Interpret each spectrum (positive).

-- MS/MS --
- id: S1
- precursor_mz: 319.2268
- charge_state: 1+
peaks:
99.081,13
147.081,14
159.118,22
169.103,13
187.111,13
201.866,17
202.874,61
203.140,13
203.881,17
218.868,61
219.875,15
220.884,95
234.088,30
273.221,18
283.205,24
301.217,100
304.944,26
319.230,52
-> Neutral losses: H2O to 301.217, 2 H2O to 283.205, CH2O2 to 273.221. Small ions: 99.081 C6H11O+. tR 765 s. CE 32.

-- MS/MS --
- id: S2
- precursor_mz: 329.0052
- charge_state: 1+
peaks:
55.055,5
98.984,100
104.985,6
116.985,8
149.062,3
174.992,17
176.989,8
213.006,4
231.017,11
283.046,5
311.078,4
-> Tentative composition C9H19Cl3O4P+. The selected precursor is its M+2 isotope peak. The spectrum may be mixed. tR 765 s. CE 32.

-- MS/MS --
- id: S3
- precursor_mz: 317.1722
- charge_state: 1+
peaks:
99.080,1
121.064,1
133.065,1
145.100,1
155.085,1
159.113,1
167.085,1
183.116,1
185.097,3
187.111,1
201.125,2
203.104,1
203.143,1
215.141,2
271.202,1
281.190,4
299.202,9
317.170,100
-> Small ions: 159.113 C7H15N2O2+, 99.080 C6H11O+. tR 766 s. CE 32.

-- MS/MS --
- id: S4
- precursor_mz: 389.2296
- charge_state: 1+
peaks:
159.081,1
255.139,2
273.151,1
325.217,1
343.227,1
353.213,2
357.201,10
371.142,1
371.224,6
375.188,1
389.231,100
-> The ion is C21H34NaO5+. A better scan would help confirm this. tR 766 s. CE 32.

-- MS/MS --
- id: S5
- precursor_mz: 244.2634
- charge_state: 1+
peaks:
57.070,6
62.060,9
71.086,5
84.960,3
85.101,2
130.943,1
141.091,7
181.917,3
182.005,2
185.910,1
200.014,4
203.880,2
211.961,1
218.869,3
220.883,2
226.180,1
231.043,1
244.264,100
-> Likely formula C15H33NO ([M+H]+, ion C15H34NO+). tR 766 s. CE 32.

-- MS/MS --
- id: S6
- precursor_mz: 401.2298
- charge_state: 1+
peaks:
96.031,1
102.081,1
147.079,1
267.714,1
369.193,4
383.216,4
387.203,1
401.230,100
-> Tentative composition C22H34NaO5+. A better scan would help confirm this. tR 767 s. CE 32.

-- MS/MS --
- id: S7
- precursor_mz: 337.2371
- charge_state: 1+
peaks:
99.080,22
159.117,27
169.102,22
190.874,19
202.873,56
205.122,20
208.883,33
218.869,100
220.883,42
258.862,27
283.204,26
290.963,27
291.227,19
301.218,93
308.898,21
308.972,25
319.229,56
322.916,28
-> Likely formula C20H32O4 ([M+H]+, ion C20H33O4+). Some main peaks are unassigned, so the spectrum may be mixed. The spectrum may be mixed. tR 767 s. CE 32.

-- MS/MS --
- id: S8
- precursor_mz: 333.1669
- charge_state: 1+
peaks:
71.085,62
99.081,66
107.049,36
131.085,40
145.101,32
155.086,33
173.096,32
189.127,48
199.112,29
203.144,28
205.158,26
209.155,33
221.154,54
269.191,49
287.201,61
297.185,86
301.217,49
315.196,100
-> Small ions: 155.086 C12H11+, 145.101 C11H13+, 131.085 C10H11+, 107.049 C7H7O+, 99.081 C6H11O+, 71.085 C5H11+. The spectrum may be mixed. tR 767 s. CE 32.

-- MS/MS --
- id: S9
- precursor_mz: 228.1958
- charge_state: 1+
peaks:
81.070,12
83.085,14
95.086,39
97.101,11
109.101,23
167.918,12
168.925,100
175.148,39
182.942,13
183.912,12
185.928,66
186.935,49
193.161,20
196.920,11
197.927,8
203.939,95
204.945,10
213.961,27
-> Tentative composition C13H26NO2+. This spectrum alone may not be enough to confirm it. Some main peaks are unassigned, so the spectrum may be mixed. The spectrum may be mixed. tR 768 s. CE 32.

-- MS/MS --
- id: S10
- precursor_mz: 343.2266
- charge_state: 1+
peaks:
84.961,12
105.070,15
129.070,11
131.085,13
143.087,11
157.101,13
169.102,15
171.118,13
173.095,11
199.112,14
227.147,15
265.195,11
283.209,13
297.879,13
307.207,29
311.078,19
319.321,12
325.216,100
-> Ranked ion formulas (unconfirmed): C22H31O3+, score 0.94. Under C22H31O3+: main product ions: 325.216 C22H29O2+, 265.195 C20H25+, 199.112 C14H15O+, 171.118 C13H15+, 169.102 C13H13+, 157.101 C12H13+, 131.085 C10H11+, 129.070 C10H9+, 105.070 C8H9+. Neutral losses: H2O to 325.216. tR 768 s. CE 32.

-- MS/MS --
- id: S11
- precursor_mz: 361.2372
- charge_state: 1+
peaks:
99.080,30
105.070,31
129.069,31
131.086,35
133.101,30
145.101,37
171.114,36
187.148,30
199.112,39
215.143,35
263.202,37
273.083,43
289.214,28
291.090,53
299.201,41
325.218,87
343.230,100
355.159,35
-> The ion is C22H33O4+. tR 769 s. CE 32.
Peak formulas, by exact mass: 299.201 = C20H27O2+ loss of C2H6O2; 263.202 = C17H27O2+ loss of C5H6O2; 215.143 = C15H19O+; 199.112 = C14H15O+; 187.148 = C14H19+; 145.101 = C11H13+; 133.101 = C10H13+; 131.086 = C10H11+; 129.069 = C10H9+; 105.070 = C8H9+; 99.080 = C6H11O+
Chance of each structure for C22H32O4 [M+H]+: CC12CCC3(CC1=CCC1C2CCC2(CCO)C(=O)CCC12)OCCO3: 14%; CC12CCC(O)CC1CCC1C2CCC2C(C3=CC(=O)OC3)CCC21O: 6%; CC(C=CC=O)=C1C(=O)CC2C1(C)CCC1C(C)(CO)C(O)CCC21C: 3%; something else: 77%

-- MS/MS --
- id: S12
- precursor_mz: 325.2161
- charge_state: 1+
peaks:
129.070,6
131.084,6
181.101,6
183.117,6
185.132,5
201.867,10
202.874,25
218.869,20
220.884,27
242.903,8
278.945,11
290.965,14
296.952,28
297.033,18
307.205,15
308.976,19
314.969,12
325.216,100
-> The ion is C22H29O2+. A better scan would help confirm this. Some main peaks are unassigned, so the spectrum may be mixed. tR 769 s. CE 32.

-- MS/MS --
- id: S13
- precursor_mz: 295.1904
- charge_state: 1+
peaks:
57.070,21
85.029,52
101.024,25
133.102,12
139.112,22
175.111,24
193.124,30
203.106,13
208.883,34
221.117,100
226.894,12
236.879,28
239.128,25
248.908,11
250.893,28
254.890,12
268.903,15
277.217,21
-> Likely formula C17H26O4 ([M+H]+, ion C17H27O4+). tR 769 s. CE 32.
Peak formulas, by exact mass: 239.128 = C13H19O4+ loss of C4H8; 221.117 = C13H17O3+ loss of C4H10O; 175.111 = C12H15O+; 139.112 = C9H15O+; 133.102 = C10H13+; 101.024 = C4H5O3+; 85.029 = C4H5O2+; 57.070 = C4H9+

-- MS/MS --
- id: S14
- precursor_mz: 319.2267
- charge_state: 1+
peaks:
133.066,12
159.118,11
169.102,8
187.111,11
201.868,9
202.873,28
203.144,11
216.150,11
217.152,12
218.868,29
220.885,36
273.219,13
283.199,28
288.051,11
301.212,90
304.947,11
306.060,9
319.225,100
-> No annotation. The spectrum may be mixed. tR 769 s. CE 32.

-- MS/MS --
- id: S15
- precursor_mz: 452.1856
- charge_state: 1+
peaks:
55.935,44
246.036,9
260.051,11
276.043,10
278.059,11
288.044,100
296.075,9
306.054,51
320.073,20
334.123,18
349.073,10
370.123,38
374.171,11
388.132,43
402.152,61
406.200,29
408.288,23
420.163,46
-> Probably not a sample metabolite as such: iron adduct ion, FeC17H37N4O4Cl+. A better scan would help confirm this. tR 770 s. CE 32.

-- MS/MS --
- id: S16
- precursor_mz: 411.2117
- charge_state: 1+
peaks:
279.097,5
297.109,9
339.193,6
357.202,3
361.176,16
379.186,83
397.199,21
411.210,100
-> Neutral losses: CH4O to 379.186. tR 770 s. CE 32.

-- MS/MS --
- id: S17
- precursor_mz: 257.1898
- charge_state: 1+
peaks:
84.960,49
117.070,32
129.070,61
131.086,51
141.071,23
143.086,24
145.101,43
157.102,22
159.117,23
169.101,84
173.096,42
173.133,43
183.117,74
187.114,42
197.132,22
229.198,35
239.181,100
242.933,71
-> Small ions: 169.101 C13H13+, 159.117 C12H15+, 145.101 C11H13+, 143.086 C11H11+, 131.086 C10H11+, 129.070 C10H9+, 117.070 C9H9+. tR 770 s. CE 32.

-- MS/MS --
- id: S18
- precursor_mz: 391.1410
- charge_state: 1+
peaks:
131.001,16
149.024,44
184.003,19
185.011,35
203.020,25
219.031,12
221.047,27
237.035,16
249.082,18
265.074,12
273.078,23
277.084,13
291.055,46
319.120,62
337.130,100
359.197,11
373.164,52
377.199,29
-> Unknown. The spectrum may be mixed. tR 770 s. CE 32.

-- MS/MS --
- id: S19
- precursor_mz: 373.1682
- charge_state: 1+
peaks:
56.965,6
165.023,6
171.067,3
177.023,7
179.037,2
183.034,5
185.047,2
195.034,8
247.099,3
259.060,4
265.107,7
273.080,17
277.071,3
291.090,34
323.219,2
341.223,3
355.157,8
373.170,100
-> Probably not a sample metabolite as such: calcium adduct ion, CaC17H32NO3Cl+. The spectrum may be mixed. tR 770 s. CE 32.

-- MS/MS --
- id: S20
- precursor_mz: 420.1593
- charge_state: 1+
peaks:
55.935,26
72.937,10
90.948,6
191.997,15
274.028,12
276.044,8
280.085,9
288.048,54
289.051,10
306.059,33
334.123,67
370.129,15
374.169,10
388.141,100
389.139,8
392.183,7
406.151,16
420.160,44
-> Probably not a sample metabolite as such: iron adduct ion, FeC18H35NO4Cl+. tR 771 s. CE 32.

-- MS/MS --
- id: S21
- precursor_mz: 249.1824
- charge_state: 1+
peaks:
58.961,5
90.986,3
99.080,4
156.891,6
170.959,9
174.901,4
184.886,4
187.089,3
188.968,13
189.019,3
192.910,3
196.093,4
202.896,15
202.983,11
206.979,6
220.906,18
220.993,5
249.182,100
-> Reads as inorganic or metal-containing ion. The spectrum may be mixed. tR 771 s. CE 32.

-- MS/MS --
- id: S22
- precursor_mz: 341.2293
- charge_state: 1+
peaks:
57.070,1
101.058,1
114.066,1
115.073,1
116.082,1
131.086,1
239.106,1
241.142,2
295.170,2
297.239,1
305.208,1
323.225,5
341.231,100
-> Neutral losses: 2 H2O to 305.208, CO2 to 297.239. Small ions: 131.086 C10H11+, 116.082 C4H10N3O+, 114.066 C4H8N3O+, 57.070 C4H9+. tR 772 s. CE 32.

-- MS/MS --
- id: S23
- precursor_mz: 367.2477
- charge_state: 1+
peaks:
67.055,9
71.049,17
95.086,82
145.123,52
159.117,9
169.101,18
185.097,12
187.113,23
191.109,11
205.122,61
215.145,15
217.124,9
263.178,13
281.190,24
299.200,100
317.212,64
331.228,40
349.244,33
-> Ranked ion formulas (unconfirmed): C21H35O5+, score 0.68. Under C21H35O5+: fragments: 317.212 C20H29O3+, 299.200 C20H27O2+, 281.190 C20H25O+, 205.122 C13H17O2+, 187.113 C13H15O+, 169.101 C13H13+, 159.117 C12H15+, 145.123 C8H17O2+, 95.086 C7H11+, 71.049 C4H7O+, 67.055 C5H7+. tR 772 s. CE 32.

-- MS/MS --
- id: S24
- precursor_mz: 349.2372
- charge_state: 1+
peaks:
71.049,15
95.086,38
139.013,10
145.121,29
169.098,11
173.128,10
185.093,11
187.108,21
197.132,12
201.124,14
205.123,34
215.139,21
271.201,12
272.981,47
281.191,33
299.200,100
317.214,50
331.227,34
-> The ion is C21H33O4+. A better scan would help confirm this. tR 772 s. CE 32.

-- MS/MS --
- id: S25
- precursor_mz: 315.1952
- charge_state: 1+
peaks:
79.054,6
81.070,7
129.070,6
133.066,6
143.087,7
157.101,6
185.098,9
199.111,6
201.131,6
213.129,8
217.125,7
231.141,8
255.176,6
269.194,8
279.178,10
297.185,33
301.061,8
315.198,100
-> Neutral losses: H2O to 297.185. Small ions: 157.101 C12H13+, 129.070 C10H9+, 81.070 C6H9+, 79.054 C6H7+. tR 772 s. CE 32.

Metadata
Sample origin: Homo sapiens
Instrument: Thermo Q Exactive HF-X Orbitrap
Study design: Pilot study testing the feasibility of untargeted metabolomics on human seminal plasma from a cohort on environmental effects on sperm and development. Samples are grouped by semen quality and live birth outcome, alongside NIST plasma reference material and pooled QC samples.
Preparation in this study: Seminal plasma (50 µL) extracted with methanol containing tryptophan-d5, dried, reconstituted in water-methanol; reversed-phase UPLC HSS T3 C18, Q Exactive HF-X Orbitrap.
Birth outcome: Live birth
Material: seminal plasma
Clinical group: normal semen quality
Run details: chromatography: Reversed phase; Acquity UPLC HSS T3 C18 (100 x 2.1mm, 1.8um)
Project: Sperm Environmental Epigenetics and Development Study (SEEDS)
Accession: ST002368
